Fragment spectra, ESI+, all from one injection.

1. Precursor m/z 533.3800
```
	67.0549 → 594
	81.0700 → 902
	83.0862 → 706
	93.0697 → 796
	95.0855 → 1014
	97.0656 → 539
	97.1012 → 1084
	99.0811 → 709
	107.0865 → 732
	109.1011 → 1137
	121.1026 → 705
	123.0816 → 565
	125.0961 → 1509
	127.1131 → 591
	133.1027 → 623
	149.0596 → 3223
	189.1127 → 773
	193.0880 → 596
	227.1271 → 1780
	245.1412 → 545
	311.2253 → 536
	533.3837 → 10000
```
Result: Fragments with one fitting formula: 123.0816 C8H11O+, 109.1011 C8H13+, 107.0865 C8H11+, 99.0811 C6H11O+, 97.1012 C7H13+, 97.0656 C6H9O+, 95.0855 C7H11+, 93.0697 C7H9+, 83.0862 C6H11+, 81.0700 C6H9+, 67.0549 C5H7+. Ranked ion formulas (unconfirmed): C27H53N2O8+ (score 0.18, explains 87%). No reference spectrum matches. Retention time: 305 s.

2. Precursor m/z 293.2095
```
	67.0544 → 2981 (C5H7+)
	71.0857 → 4031 (C5H11+)
	79.0542 → 2952 (C6H7+)
	81.0699 → 4849 (C6H9+)
	93.0696 → 3369 (C7H9+)
	95.0490 → 5557 (C6H7O+)
	95.0855 → 4741 (C7H11+)
	97.1011 → 2781 (C7H13+)
	99.0803 → 3542 (C6H11O+)
	105.0697 → 2683 (C8H9+)
	107.0853 → 4348 (C8H11+)
	109.1012 → 3298 (C8H13+)
	119.0853 → 2817 (C9H11+)
	123.0803 → 2725 (C8H11O+)
	125.0960 → 4961 (C8H13O+)
	133.1013 → 3093 (C10H13+)
	135.1169 → 2759 (C10H15+)
	149.0961 → 3921 (C10H13O+)
	151.1116 → 10000 (C10H15O+)
	275.1993 → 4849 (C16H28NaO2+ (loss of H2O))
	277.2196 → 5054
	293.2101 → 9082 (C16H30NaO3+ precursor)
```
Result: C16H30NaO3+; most likely C16H30O3 as [M+Na]+. No structure assigned. Class: Fatty Acyls. Another ion of the same compound would help confirm this. Retention time: 306 s.

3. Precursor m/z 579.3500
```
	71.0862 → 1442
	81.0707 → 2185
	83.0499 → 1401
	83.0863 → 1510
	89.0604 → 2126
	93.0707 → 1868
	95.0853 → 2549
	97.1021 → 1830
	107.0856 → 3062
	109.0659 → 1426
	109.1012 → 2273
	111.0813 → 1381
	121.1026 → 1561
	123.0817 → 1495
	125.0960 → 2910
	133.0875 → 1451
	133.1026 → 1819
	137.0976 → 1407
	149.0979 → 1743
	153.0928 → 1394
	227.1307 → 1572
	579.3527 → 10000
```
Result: Fragments with one fitting formula: 111.0813 C7H11O+, 109.1012 C8H13+, 109.0659 C7H9O+, 107.0856 C8H11+, 97.1021 C7H13+, 95.0853 C7H11+, 93.0707 C7H9+, 89.0604 C4H9O2+, 83.0863 C6H11+, 83.0499 C5H7O+, 81.0707 C6H9+, 71.0862 C5H11+. Commonly read as 89.0604 (polyethylene glycol unit), though other structures fit. Formula: undetermined. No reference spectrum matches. Retention time: 306 s.

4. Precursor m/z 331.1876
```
	57.0703 → 639 (C4H9+)
	71.0862 → 364 (C5H11+)
	81.0706 → 428 (C6H9+)
	95.0854 → 924 (C7H11+)
	97.1019 → 195 (C7H13+)
	105.0342 → 343 (C7H5O+)
	107.0859 → 194 (C8H11+)
	109.1022 → 539 (C8H13+)
	119.0869 → 583
	149.0596 → 4744 (C9H9O2+)
	171.0164 → 413
	285.8577 → 523
	291.1950 → 214
	308.8727 → 445
	331.1869 → 10000 (C18H28NaO4+ precursor)
```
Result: [M+Na]+ of C18H28O4; best candidate, uncertain: 2-(2-heptoxyethoxy)ethyl benzoate, CCCCCCCOCCOCCOC(=O)c1ccccc1. This scan alone may not settle the call. Retention time: 306 s.
Candidates for C18H28O4 [M+Na]+, with the chance of each: 2-(2-heptoxyethoxy)ethyl benzoate, CCCCCCCOCCOCCOC(=O)c1ccccc1 0.62 | not listed 0.38

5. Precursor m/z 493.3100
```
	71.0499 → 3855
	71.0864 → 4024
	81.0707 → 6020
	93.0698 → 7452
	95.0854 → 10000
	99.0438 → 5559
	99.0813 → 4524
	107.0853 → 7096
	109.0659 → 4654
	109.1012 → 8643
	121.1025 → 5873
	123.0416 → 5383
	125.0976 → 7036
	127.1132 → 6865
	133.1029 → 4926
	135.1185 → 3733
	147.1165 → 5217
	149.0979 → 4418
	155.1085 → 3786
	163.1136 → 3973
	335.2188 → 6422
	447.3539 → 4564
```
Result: Fragments with one fitting formula: 147.1165 C11H15+, 109.1012 C8H13+, 109.0659 C7H9O+, 107.0853 C8H11+, 99.0813 C6H11O+, 95.0854 C7H11+, 93.0698 C7H9+, 81.0707 C6H9+, 71.0864 C5H11+, 71.0499 C4H7O+. Formula: undetermined. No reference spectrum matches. Retention time: 307 s.

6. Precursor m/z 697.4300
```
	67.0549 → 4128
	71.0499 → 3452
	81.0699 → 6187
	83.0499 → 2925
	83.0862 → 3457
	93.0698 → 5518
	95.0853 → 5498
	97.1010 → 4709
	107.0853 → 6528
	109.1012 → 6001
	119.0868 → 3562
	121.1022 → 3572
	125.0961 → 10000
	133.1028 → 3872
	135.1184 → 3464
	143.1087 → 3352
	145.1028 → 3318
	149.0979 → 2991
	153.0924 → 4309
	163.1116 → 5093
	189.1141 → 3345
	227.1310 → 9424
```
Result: Fragments with one fitting formula: 121.1022 C9H13+, 109.1012 C8H13+, 107.0853 C8H11+, 97.1010 C7H13+, 95.0853 C7H11+, 93.0698 C7H9+, 83.0862 C6H11+, 83.0499 C5H7O+, 81.0699 C6H9+, 71.0499 C4H7O+, 67.0549 C5H7+. Formula: undetermined. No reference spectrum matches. Retention time: 307 s.

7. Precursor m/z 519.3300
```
	81.0699 → 3604 (C6H9+)
	83.0498 → 2671 (C5H7O+)
	83.0863 → 3342 (C6H11+)
	93.0698 → 3171 (C7H9+)
	95.0854 → 5654 (C7H11+)
	97.0655 → 2368 (C6H9O+)
	97.1021 → 2683 (C7H13+)
	99.0812 → 3105 (C6H11O+)
	104.1069 → 6626
	107.0855 → 3772 (C8H11+)
	109.0650 → 3059 (C7H9O+)
	109.1012 → 4248 (C8H13+)
	111.0816 → 2571 (C7H11O+)
	119.0868 → 2440
	123.0819 → 2739
	125.0960 → 5386 (C8H13O+)
	127.1119 → 3662 (C8H15O+)
	133.1030 → 3052
	153.0926 → 2448
	155.1085 → 2744
	459.2563 → 2688
	519.3354 → 10000 (C30H47O7+ precursor)
```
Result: Tentative composition C30H47O7+. The call may need more than this one scan. Retention time: 307 s.

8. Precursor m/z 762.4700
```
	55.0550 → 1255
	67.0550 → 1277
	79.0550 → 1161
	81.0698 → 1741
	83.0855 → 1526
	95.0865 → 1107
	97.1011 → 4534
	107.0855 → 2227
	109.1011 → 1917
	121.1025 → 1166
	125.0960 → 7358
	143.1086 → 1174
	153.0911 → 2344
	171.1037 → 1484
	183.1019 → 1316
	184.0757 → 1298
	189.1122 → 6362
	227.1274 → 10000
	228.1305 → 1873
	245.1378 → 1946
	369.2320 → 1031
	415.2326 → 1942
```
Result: Fragments with one fitting formula: 109.1011 C8H13+, 107.0855 C8H11+, 97.1011 C7H13+, 95.0865 C7H11+, 83.0855 C6H11+, 81.0698 C6H9+, 79.0550 C6H7+, 67.0550 C5H7+, 55.0550 C4H7+. Formula: undetermined. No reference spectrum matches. Retention time: 308 s.

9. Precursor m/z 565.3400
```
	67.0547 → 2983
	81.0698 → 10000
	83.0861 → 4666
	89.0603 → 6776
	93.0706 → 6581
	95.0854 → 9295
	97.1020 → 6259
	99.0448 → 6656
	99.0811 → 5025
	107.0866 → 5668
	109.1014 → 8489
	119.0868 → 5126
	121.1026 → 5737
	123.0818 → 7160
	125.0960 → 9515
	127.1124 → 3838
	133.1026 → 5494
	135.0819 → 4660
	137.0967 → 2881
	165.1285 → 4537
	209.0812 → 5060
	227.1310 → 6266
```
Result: Fragments with one fitting formula: 165.1285 C11H17O+, 137.0967 C9H13O+, 127.1124 C8H15O+, 109.1014 C8H13+, 107.0866 C8H11+, 99.0811 C6H11O+, 99.0448 C5H7O2+, 97.1020 C7H13+, 95.0854 C7H11+, 93.0706 C7H9+, 89.0603 C4H9O2+, 83.0861 C6H11+, 81.0698 C6H9+, 67.0547 C5H7+. Commonly read as 89.0603 (polyethylene glycol unit), though other structures fit. Formula: undetermined. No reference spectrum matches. Retention time: 308 s.

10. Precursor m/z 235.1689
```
	57.0702 → 1843 (C4H9+ from *C(C)(C)C)
	58.0739 → 101
	81.0706 → 137 (C6H9+)
	95.0863 → 122 (C7H11+)
	123.0454 → 107
	172.9773 → 257
	179.1065 → 2424 (C11H15O2+ from *c1cc(C=O)cc(C(C)(C)C)c1O)
	180.1099 → 352
	213.9222 → 279
	235.1689 → 10000 (C15H23O2+ precursor)
```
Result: [M+H]+ of C15H22O2, probably 3,5-Ditert-butyl-4-hydroxybenzaldehyde, CC(C)(C)c1cc(C=O)cc(C(C)(C)C)c1O. Retention time: 309 s.
Candidates for C15H22O2 [M+H]+, with the chance of each: 3,5-Ditert-butyl-4-hydroxybenzaldehyde, CC(C)(C)c1cc(C=O)cc(C(C)(C)C)c1O 0.86 | 3,5-Di-tert-butylsalicylaldehyde, CC(C)(C)c1cc(C=O)c(O)c(C(C)(C)C)c1 0.06 | not listed 0.08

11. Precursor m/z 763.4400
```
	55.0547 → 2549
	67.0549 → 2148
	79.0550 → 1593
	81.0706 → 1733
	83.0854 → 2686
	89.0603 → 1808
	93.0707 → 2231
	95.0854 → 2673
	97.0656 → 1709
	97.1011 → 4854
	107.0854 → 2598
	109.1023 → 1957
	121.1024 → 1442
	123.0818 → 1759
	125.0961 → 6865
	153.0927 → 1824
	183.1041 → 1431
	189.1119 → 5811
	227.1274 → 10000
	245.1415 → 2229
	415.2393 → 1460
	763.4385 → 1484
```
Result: Fragments with one fitting formula: 121.1024 C9H13+, 109.1023 C8H13+, 107.0854 C8H11+, 97.1011 C7H13+, 97.0656 C6H9O+, 95.0854 C7H11+, 93.0707 C7H9+, 89.0603 C4H9O2+, 83.0854 C6H11+, 81.0706 C6H9+, 79.0550 C6H7+, 67.0549 C5H7+, 55.0547 C4H7+. Commonly read as 89.0603 (polyethylene glycol unit), though other structures fit. Formula: undetermined. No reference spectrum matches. Retention time: 309 s.

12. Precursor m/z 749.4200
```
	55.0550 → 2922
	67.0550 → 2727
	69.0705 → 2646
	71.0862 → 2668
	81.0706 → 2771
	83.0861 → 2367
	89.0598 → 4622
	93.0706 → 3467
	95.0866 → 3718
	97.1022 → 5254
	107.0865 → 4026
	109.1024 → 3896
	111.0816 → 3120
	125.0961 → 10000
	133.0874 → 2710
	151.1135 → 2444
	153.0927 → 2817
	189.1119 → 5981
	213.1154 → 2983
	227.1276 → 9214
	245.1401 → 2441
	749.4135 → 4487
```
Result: Fragments with one fitting formula: 111.0816 C7H11O+, 109.1024 C8H13+, 107.0865 C8H11+, 97.1022 C7H13+, 95.0866 C7H11+, 93.0706 C7H9+, 89.0598 C4H9O2+, 83.0861 C6H11+, 81.0706 C6H9+, 71.0862 C5H11+, 69.0705 C5H9+, 67.0550 C5H7+, 55.0550 C4H7+. Commonly read as 89.0598 (polyethylene glycol unit), though other structures fit. Formula: undetermined. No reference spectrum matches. Retention time: 309 s.

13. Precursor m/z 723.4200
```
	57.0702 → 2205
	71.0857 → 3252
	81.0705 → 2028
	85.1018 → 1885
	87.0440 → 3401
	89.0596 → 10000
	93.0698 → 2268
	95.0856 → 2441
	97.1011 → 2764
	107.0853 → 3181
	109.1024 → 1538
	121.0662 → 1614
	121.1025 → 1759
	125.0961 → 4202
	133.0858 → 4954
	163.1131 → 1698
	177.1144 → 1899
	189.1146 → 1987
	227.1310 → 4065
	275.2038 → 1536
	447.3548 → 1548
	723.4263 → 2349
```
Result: Fragments with one fitting formula: 109.1024 C8H13+, 107.0853 C8H11+, 97.1011 C7H13+, 95.0856 C7H11+, 93.0698 C7H9+, 89.0596 C4H9O2+, 87.0440 C4H7O2+, 85.1018 C6H13+, 81.0705 C6H9+, 71.0857 C5H11+, 57.0702 C4H9+. Commonly read as 89.0596 (polyethylene glycol unit), though other structures fit. Formula: undetermined. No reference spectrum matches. Retention time: 309 s.

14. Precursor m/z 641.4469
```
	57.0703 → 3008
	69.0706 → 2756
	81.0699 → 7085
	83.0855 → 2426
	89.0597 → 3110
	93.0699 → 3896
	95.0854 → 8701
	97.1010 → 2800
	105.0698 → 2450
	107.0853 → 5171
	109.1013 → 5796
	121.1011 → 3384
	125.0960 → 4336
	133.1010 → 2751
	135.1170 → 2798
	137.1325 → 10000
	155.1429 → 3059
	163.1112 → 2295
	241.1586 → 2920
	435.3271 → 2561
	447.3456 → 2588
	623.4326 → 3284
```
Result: Mass differences fit H2O to 623.4326. Ranked ion formulas (unconfirmed): C32H65O12+ (score 0.87, explains 92%). If right, neutral C32H64O12, [M+H]+. Assuming C32H65O12+: fragment formulas: 623.4326 C32H63O11+, 241.1586 C17H21O+, 163.1112 C11H15O+, 155.1429 C10H19O+, 137.1325 C10H17+, 135.1170 C10H15+, 133.1010 C10H13+, 125.0960 C8H13O+, 121.1011 C9H13+, 109.1013 C8H13+, 107.0853 C8H11+, 105.0698 C8H9+, 97.1010 C7H13+, 95.0854 C7H11+, 93.0699 C7H9+, 89.0597 C4H9O2+, 83.0855 C6H11+, 81.0699 C6H9+, 69.0706 C5H9+, 57.0703 C4H9+. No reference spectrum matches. Retention time: 310 s.

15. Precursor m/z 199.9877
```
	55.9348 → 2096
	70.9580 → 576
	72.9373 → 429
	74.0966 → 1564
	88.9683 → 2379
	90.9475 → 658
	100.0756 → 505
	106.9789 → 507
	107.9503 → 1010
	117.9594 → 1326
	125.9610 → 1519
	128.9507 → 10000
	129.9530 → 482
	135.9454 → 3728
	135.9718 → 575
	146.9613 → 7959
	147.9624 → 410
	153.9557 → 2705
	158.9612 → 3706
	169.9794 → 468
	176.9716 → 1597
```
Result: Likely inorganic or metal-containing ion. Retention time: 310 s.

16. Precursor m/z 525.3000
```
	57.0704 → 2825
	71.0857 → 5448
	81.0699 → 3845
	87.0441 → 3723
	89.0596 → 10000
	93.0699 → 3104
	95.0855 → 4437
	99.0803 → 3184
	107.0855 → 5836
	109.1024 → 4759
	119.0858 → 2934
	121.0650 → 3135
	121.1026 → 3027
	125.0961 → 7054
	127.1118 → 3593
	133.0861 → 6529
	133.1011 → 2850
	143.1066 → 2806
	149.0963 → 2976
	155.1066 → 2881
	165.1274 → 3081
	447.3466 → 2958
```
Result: Fragments with one fitting formula: 133.1011 C10H13+, 119.0858 C9H11+, 109.1024 C8H13+, 107.0855 C8H11+, 95.0855 C7H11+, 93.0699 C7H9+, 89.0596 C4H9O2+, 87.0441 C4H7O2+, 81.0699 C6H9+, 71.0857 C5H11+, 57.0704 C4H9+. Commonly read as 89.0596 (polyethylene glycol unit), though other structures fit. Formula: undetermined. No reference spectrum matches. Retention time: 310 s.

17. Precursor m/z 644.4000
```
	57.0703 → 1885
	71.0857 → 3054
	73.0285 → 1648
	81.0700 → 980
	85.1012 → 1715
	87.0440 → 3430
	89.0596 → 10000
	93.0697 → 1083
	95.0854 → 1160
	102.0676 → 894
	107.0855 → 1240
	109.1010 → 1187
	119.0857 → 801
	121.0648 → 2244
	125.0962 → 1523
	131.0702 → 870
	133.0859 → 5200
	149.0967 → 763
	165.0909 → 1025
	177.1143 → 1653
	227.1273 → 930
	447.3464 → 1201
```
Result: Fragments with one fitting formula: 149.0967 C10H13O+, 119.0857 C9H11+, 109.1010 C8H13+, 107.0855 C8H11+, 95.0854 C7H11+, 93.0697 C7H9+, 89.0596 C4H9O2+, 87.0440 C4H7O2+, 85.1012 C6H13+, 81.0700 C6H9+, 73.0285 C3H5O2+, 71.0857 C5H11+, 57.0703 C4H9+. Commonly read as 89.0596 (polyethylene glycol unit), though other structures fit. Ranked ion formulas (unconfirmed): C33H58NO11+ (score 0.14, explains 100%). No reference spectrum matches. Retention time: 311 s.

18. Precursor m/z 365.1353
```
	57.0706 → 536 (C4H9+)
	67.0549 → 508 (C5H7+)
	71.0863 → 605 (C5H11+)
	81.0707 → 552 (C6H9+)
	93.0707 → 525 (C7H9+)
	95.0859 → 280 (C7H11+)
	99.0810 → 289 (C6H11O+)
	105.0707 → 212 (C8H9+)
	107.0863 → 290 (C8H11+)
	109.1022 → 620 (C8H13+)
	111.0809 → 323 (C7H11O+)
	119.0865 → 232 (C9H11+)
	123.1180 → 262 (C9H15+)
	125.0976 → 245
	133.1027 → 234
	135.0818 → 249
	149.0971 → 254 (C10H13O+)
	155.1075 → 369 (C9H15O2+)
	275.2030 → 218
	303.2337 → 249
	319.2264 → 390
	365.1356 → 10000 (C20H22NaO5+ precursor)
```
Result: Tentative composition C20H22NaO5+. Retention time: 311 s.

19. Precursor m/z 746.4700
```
	55.0547 → 1696 (C4H7+)
	67.0545 → 1914 (C5H7+)
	71.0857 → 1920 (C5H11+)
	81.0699 → 1770 (C6H9+)
	83.0856 → 1764 (C6H11+)
	89.0596 → 3044 (C4H9O2+)
	93.0697 → 1781 (C7H9+)
	95.0854 → 2020 (C7H11+)
	97.1011 → 3904 (C7H13+)
	107.0854 → 2472 (C8H11+)
	109.1012 → 2180 (C8H13+)
	121.1025 → 1207
	125.0961 → 7285 (C8H13O+)
	135.0804 → 1333 (C9H11O+)
	153.0911 → 1671 (C9H13O2+)
	171.1016 → 1786 (C9H15O3+)
	189.1120 → 5889 (C9H17O4+)
	227.1275 → 10000 (C12H19O4+)
	245.1385 → 1436 (C12H21O5+)
	397.2235 → 1715 (C21H33O7+)
	415.2324 → 2111 (C21H35O8+)
	447.3490 → 1528 (C28H47O4+)
```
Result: Tentative composition C38H68NO13+. Another ion of the same compound would help confirm this. Retention time: 312 s.

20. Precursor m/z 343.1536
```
	81.0699 → 519 (C6H9+)
	95.0855 → 505 (C7H11+)
	105.0334 → 7158 (C7H5O+)
	106.0368 → 552
	163.0752 → 10000 (C10H11O2+)
	164.0786 → 1550
```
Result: [M+H]+ of C20H22O5; best candidate, uncertain: Di(propylene glycol) dibenzoate, CC(COCC(C)OC(=O)c1ccccc1)OC(=O)c1ccccc1. Class: Benzene and substituted derivatives. Retention time: 316 s.
Candidates for C20H22O5 [M+H]+, with the chance of each: Di(propylene glycol) dibenzoate, CC(COCC(C)OC(=O)c1ccccc1)OC(=O)c1ccccc1 0.60 | 2-(2-benzoyloxypropoxy)propyl benzoate, CC(COC(=O)c1ccccc1)OCC(C)OC(=O)c1ccccc1 0.11 | 3-(3-benzoyloxypropoxy)propyl benzoate, O=C(OCCCOCCCOC(=O)c1ccccc1)c1ccccc1 0.10 | 2-(1-benzoyloxypropan-2-yloxy)propyl benzoate, CC(COC(=O)c1ccccc1)OC(C)COC(=O)c1ccccc1 0.09 | not listed 0.10

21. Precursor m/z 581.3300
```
	57.0703 → 1979 (C4H9+)
	71.0857 → 1764 (C5H11+)
	73.0285 → 588 (C3H5O2+)
	81.0699 → 671 (C6H9+)
	85.1011 → 1279 (C6H13+)
	87.0440 → 1289 (C4H7O2+)
	89.0596 → 4827 (C4H9O2+)
	93.0697 → 684 (C7H9+)
	97.1011 → 986 (C7H13+)
	121.0647 → 1026 (C8H9O+)
	125.0960 → 1860 (C8H13O+)
	127.1117 → 673 (C8H15O+)
	133.0859 → 2435 (C6H13O3+)
	165.0912 → 586 (C10H13O2+)
	177.1126 → 883 (C8H17O4+)
	189.1121 → 966 (C9H17O4+)
	211.0940 → 2465 (C9H16NaO4+)
	227.1274 → 1510 (C12H19O4+)
	393.2238 → 2761
	437.2140 → 652 (C21H34NaO8+)
	447.3469 → 855
	581.3273 → 10000 (C29H50NaO10+ precursor)
```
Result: Tentative composition C29H50NaO10+. Retention time: 316 s.

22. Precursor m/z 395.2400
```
	57.0703 → 1008 (C4H9+)
	67.0549 → 754 (C5H7+)
	69.0705 → 652 (C5H9+)
	71.0857 → 1169 (C5H11+)
	81.0699 → 1229 (C6H9+)
	83.0854 → 905 (C6H11+)
	93.0706 → 859 (C7H9+)
	95.0499 → 684 (C6H7O+)
	95.0853 → 896 (C7H11+)
	97.0655 → 748 (C6H9O+)
	97.1021 → 897 (C7H13+)
	99.0803 → 904 (C6H11O+)
	107.0854 → 1183 (C8H11+)
	109.1012 → 967 (C8H13+)
	119.0856 → 1033 (C9H11+)
	125.0961 → 1515 (C8H13O+)
	135.1182 → 667
	303.2276 → 1083 (C18H32NaO2+ (loss of C2H4O4))
	349.2345 → 3867 (C19H34NaO4+ (loss of CH2O2))
	350.2379 → 978
	379.3212 → 705
	395.2381 → 10000 (C20H36NaO6+ precursor)
```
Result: Tentative composition C20H36NaO6+. This scan alone may not settle the call. Retention time: 317 s.

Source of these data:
Organism: Homo sapiens
Mass spectrometer: Q Exactive
Preparation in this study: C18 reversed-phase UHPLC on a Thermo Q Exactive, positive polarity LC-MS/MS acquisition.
Method: C18 RP-UHPLC, positive mode, Q Exactive
Material: feces
Dataset: ONR HumanStudy
Accession: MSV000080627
